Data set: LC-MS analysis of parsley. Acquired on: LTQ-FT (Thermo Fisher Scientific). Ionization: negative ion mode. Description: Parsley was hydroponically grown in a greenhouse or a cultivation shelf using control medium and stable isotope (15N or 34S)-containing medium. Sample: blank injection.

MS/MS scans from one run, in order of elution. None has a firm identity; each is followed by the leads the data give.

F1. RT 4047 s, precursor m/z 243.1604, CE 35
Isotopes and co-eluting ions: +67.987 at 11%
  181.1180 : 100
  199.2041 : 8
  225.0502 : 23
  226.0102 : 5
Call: Tentative composition C13H23O4-. Some main peaks are unassigned, so the spectrum may be mixed.

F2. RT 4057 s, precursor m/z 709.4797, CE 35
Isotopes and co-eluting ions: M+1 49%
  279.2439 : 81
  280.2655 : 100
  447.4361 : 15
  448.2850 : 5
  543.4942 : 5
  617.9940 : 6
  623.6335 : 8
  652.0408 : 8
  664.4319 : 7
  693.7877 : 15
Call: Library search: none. Formula candidates: C42H65N2O7- (score 0.35, explains 47%).

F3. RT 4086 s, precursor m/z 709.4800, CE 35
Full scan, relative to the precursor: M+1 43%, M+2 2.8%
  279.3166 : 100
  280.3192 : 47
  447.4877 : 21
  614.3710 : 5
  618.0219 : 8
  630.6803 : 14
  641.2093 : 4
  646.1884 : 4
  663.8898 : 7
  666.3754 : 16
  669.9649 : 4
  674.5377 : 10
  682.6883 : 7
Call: Tentative composition C40H70O8P-. A better scan would help confirm this. Some main peaks are unassigned, so the spectrum may be mixed.

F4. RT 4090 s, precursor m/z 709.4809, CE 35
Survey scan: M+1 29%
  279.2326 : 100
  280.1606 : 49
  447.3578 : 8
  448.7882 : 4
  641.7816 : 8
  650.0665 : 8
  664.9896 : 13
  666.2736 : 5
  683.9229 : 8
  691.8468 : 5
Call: [M-H]- of C40H71O8P; probably CCCCCC=CCC=CCCCCCCCC(=O)OCC(COP(=O)(O)OC)OC(=O)CCCCCCCC=CCC=CCCCCC or a near isomer. Estimated probability 0.74.
Structure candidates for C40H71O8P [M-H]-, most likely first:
  0.11 CCCCC=CCC=CCCCCCCCC(=O)OCC(COP(=O)(O)OCC)OC(=O)CCCCCCCC=CCC=CCCCCC
  0.06 CCCCCC=CCC=CCCCCCCCC(=O)OCC(COP(=O)(O)OC)OC(=O)CCCCCCCC=CCC=CCCCCC
  0.03 CCCC=CCC=CCCCCCCCC(=O)OCC(COP(=O)(O)OCCC)OC(=O)CCCCCCCC=CCC=CCCCCC
  0.80 something else
Peaks:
  m/z 279.2326 C18H31O2-

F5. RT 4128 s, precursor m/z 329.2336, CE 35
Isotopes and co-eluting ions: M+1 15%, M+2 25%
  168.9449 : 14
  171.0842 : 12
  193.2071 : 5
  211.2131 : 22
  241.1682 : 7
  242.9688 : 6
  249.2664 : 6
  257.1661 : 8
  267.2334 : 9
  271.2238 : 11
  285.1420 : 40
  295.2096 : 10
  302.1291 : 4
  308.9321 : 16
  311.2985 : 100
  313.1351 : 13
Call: Tentative composition C18H33O5-. Some main peaks are unassigned, so the spectrum may be mixed.

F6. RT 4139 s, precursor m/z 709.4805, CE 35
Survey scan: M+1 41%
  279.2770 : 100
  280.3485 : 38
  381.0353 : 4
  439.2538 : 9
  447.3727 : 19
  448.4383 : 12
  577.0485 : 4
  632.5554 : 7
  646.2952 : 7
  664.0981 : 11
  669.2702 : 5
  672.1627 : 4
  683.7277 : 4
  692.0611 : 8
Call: Tentative composition C40H70O8P-. A better scan would help confirm this. Some main peaks are unassigned, so the spectrum may be mixed.

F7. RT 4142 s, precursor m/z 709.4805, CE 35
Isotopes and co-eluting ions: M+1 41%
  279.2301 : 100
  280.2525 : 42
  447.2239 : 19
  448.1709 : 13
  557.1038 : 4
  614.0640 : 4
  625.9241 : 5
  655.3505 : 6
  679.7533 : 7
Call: Tentative composition C40H70O8P-. A better scan would help confirm this. Some main peaks are unassigned, so the spectrum may be mixed.

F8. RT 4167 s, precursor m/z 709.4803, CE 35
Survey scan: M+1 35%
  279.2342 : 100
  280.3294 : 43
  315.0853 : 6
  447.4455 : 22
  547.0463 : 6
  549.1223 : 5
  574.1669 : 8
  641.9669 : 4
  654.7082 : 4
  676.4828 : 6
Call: Tentatively CCCCCC=CCC=CCCCCCCCC(=O)OCC(COP(=O)(O)OC)OC(=O)CCCCCCCC=CCC=CCCCCC or a related isomer (C40H71O8P, [M-H]-). Likely class: Glycerophospholipids. Estimated probability 0.65.
Peaks:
  m/z 279.2342 C18H31O2-

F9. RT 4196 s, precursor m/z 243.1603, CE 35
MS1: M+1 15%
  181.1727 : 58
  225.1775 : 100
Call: Tentative composition C13H23O4-. Some main peaks are unassigned, so the spectrum may be mixed.

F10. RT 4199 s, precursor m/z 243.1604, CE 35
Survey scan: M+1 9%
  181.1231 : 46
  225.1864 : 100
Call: Tentative composition C13H23O4-. Some main peaks are unassigned, so the spectrum may be mixed.

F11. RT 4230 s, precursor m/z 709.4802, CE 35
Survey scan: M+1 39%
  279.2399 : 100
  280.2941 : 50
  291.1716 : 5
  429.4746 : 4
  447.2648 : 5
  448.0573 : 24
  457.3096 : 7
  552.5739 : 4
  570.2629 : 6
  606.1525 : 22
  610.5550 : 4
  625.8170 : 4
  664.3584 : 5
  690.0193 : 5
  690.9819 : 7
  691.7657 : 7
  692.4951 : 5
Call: Tentative composition C40H70O8P-. A better scan would help confirm this. Some main peaks are unassigned, so the spectrum may be mixed.

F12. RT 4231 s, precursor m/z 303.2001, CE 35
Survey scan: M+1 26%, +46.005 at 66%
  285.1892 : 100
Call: Tentative composition C16H31O3S-. Estimated probability 0.70.
Peaks:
  m/z 285.1892 C16H29O2S- loss of H2O

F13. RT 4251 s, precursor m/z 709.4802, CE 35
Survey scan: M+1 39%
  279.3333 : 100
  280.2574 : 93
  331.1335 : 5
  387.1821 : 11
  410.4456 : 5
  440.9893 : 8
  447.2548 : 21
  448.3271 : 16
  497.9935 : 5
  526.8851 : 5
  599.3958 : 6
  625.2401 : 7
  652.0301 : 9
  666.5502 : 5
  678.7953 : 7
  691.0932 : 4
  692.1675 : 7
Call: Tentative composition C40H70O8P-. A better scan would help confirm this. Some main peaks are unassigned, so the spectrum may be mixed.

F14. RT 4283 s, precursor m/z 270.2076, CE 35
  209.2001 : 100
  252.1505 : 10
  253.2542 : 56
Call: Tentative composition C15H28NO3-.

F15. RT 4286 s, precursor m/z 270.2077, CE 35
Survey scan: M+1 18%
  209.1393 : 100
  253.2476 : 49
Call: Tentative composition C15H28NO3-. A better scan would help confirm this. Some main peaks are unassigned, so the spectrum may be mixed.

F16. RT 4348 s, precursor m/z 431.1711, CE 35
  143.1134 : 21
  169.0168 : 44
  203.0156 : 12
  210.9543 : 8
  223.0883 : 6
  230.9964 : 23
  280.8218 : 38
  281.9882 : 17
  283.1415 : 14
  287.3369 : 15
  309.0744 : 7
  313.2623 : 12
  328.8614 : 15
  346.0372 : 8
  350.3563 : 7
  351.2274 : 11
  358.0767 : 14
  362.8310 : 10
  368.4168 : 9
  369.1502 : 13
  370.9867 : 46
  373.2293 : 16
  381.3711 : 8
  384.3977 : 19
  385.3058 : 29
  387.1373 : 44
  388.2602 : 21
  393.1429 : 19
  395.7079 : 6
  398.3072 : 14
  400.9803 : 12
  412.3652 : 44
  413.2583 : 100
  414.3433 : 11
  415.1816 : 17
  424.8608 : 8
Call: Tentative composition C23H27O8-. Some main peaks are unassigned, so the spectrum may be mixed. The spectrum may be mixed.
